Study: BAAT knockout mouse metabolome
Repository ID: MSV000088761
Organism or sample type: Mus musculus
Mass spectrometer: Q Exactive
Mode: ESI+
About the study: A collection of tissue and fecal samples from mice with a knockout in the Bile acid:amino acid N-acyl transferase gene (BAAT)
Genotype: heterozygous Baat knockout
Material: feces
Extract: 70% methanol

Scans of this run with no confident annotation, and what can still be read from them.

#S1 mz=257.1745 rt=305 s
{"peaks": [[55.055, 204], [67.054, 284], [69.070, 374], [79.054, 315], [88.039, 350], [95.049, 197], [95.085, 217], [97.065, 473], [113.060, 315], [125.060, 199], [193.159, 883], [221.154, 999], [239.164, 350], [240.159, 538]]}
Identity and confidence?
Peaks explained: 239.164 C14H23O3+, 221.154 C14H21O2+, 193.159 C13H21O+, 97.065 C6H9O+, 79.054 C6H7+, 69.070 C5H9+. Ion C14H25O4+, likely [M+H]+ of C14H24O4; structure open. Confidence 0.90.

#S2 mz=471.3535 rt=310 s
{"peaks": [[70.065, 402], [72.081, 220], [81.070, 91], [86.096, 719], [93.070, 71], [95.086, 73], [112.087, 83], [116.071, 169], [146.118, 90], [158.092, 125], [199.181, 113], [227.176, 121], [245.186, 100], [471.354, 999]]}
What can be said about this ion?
Ion C24H47N4O5+, likely [M+H]+ of C24H46N4O5; structure open. Class: Carboxylic acids and derivatives. Confidence 0.90.
Candidates for C24H46N4O5 [M+H]+, with the chance of each: N=C(N)NCCCC(NC(=O)CCCCCCCC1OC1CCCCCCCCO)C(=O)O (in silico), p=5%; N=C(N)NCCCC(NC(=O)CCCCCCCCCCCCCCCCC(=O)O)C(=O)O (in silico), p=5%; not listed, p=90%

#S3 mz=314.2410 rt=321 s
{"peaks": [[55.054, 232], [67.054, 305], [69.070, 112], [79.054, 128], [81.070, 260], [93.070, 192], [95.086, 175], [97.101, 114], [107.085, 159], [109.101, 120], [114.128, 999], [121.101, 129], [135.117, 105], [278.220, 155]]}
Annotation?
Ion formula probably C18H33O4+. The selected precursor is its M+1 isotope peak. Confidence 0.62.
